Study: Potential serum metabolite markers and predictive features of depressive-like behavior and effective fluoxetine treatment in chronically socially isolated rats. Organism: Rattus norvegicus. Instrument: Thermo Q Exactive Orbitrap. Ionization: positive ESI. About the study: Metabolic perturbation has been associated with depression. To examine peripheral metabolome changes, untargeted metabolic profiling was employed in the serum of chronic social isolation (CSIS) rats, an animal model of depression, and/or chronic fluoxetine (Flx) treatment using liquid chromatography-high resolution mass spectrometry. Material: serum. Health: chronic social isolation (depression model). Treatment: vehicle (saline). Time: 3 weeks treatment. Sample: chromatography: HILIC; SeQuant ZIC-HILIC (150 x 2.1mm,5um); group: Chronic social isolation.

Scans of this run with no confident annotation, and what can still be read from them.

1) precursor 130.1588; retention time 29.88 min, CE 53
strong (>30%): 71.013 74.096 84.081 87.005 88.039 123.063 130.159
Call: Best ion formula, uncertain: C8H20N+. Much of the strong signal is not assigned to this ion. The spectrum may be mixed.

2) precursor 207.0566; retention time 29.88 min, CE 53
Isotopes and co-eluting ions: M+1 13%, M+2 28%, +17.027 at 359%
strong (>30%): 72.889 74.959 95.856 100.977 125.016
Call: The ion is C12H12ClO+. Another ion of the same compound would help confirm this. Much of the strong signal is not assigned to this ion.

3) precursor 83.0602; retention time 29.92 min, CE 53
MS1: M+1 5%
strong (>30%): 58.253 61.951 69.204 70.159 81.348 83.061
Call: The ion is C4H7N2+. A better scan would help confirm this. Much of the strong signal is not assigned to this ion.

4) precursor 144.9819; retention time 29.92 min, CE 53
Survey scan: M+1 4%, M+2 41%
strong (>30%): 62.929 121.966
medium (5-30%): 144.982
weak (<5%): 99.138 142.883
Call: Reads as inorganic or metal-containing ion. Confidence 0.65.

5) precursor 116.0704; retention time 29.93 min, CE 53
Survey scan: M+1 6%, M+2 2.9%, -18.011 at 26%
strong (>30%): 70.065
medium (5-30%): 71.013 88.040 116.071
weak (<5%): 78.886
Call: [M+H]+ of C5H9NO2; best candidate, uncertain: Proline, O=C(O)C1CCCN1. Class: Carboxylic acids and derivatives. Confidence 0.59.
Annotated peaks: 70.065 = C4H8N+ (CH2O2 lost); 71.013 = C3H3O2+ (C2H7N lost); 88.040 = C3H6NO2+ (C2H4 lost); 116.071 = C5H10NO2+ precursor
Ranked candidates for C5H9NO2 [M+H]+: 0.59 Proline, O=C(O)C1CCCN1; 0.41 other

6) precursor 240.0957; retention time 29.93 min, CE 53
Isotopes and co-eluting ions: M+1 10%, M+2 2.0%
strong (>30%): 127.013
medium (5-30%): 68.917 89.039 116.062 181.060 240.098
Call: The ion is C13H17ClNO+. What was isolated is the M+2 isotope of that ion.

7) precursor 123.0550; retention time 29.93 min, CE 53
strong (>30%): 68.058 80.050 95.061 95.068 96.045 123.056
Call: Ion C6H7N2O+, likely [M+H]+ of C6H6N2O; structure open. Confidence 0.93. The spectrum may be mixed.
Annotated peaks: 80.050 = C5H6N+ (HNCO lost); 95.061 = C5H7N2+ (CO lost); 96.045 = C5H6NO+ (HCN lost); 123.056 = C6H7N2O+ precursor
Ranked candidates for C6H6N2O [M+H]+: 0.36 Isonicotinamide, NC(=O)c1ccncc1; 0.22 Nicotinamide, NC(=O)c1cccnc1; 0.05 1,6-dihydropyrano[3,2-d]pyrazole, C1=Cc2cn[nH]c2OC1; 0.37 other

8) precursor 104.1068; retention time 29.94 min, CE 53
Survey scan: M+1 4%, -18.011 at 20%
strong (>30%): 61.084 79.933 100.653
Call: Best ion formula, uncertain: C5H14NO+. A better scan would help confirm this. Much of the strong signal is not assigned to this ion.

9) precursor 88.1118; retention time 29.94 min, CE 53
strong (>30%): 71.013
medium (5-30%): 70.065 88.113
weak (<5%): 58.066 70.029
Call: Best ion formula, uncertain: C5H14N+. Much of the strong signal is not assigned to this ion. The spectrum may be mixed.

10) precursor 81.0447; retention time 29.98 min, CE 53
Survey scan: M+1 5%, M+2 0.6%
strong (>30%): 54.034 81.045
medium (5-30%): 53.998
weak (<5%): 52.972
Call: Ion C4H5N2+, likely [M+H]+ of C4H4N2; structure open. Confidence 0.74.
Annotated peaks: 54.034 = C3H4N+ (HCN lost); 81.045 = C4H5N2+ precursor
Ranked candidates for C4H4N2 [M+H]+: 0.37 Pyrimidine, c1cncnc1; 0.16 Pyrazine, c1cnccn1; 0.05 Pyridazine, c1ccnnc1; 0.42 other

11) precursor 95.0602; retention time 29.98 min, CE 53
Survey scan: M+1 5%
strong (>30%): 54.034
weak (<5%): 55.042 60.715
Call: The ion is C5H7N2+. Confidence 1.00.
Annotated peaks: 54.034 = C3H4N+ (C2H3N lost)

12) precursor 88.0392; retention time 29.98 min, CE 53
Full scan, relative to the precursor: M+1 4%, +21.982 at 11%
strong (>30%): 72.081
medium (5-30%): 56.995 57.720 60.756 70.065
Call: The ion is C3H6NO2+. Much of the strong signal is not assigned to this ion.

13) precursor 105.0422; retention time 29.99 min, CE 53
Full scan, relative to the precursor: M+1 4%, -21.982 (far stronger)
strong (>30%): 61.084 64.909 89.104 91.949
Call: Best ion formula, uncertain: C4H6N2Na+. Another ion of the same compound would help confirm this. Much of the strong signal is not assigned to this ion.

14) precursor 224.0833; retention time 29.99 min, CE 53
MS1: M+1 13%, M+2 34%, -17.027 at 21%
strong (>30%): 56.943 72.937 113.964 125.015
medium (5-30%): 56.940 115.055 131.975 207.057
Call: The ion is C12H15ClNO+. Much of the strong signal is not assigned to this ion.

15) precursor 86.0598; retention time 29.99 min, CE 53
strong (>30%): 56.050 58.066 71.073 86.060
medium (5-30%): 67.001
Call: Ion C4H8NO+, likely [M+H]+ of C4H7NO; structure open. The spectrum may be mixed.

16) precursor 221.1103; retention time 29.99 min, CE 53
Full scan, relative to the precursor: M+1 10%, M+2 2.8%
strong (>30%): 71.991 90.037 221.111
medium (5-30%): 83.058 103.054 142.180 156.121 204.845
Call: [M+H]+ of C12H16N2S; best candidate, uncertain: Xylazine, Cc1cccc(C)c1NC1=NCCCS1. Class: Benzene and substituted derivatives. Confidence 0.64.
Annotated peaks: 71.991 = C2H2NS+; 90.037 = C3H8NS+; 103.054 = C8H7+; 221.111 = C12H17N2S+ precursor
Ranked candidates for C12H16N2S [M+H]+: 0.64 Xylazine, Cc1cccc(C)c1NC1=NCCCS1; 0.36 other

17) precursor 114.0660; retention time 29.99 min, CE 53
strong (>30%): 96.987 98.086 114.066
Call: Best ion formula, uncertain: C4H8N3O+. A better scan would help confirm this. The spectrum may be mixed.

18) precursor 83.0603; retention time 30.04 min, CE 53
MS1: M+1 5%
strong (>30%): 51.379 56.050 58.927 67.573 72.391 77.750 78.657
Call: The ion is C4H7N2+. A better scan would help confirm this. Much of the strong signal is not assigned to this ion.

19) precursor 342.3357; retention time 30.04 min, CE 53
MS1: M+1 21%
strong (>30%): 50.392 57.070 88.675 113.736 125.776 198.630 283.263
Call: Tentatively hexadecanoylcholine, CCCCCCCCCCCCCCCC(=O)OCC[N+](C)(C)C or a related isomer (C21H44NO2, [M]+). Much of the strong signal is not assigned to this ion.

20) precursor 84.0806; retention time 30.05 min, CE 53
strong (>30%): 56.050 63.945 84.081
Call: The ion is C5H10N+. A better scan would help confirm this. Confidence 0.98. The spectrum may be mixed.
Annotated peaks: 56.050 = C3H6N+ (C2H4 lost); 84.081 = C5H10N+ precursor
Ranked candidates for C5H11NO [M+H-H2O]+: 0.16 N-Butylformamide, CCCCNC=O; 0.03 Diethylformamide, CCN(C=O)CC; 0.81 other

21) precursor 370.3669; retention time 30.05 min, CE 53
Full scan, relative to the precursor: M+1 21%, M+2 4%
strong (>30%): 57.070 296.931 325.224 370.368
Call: The ion is C23H48NO2+.

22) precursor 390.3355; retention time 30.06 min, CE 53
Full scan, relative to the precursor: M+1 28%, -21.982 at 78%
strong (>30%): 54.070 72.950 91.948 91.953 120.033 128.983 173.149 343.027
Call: Best ion formula, uncertain: C25H44NO2+. A better scan would help confirm this. Much of the strong signal is not assigned to this ion.
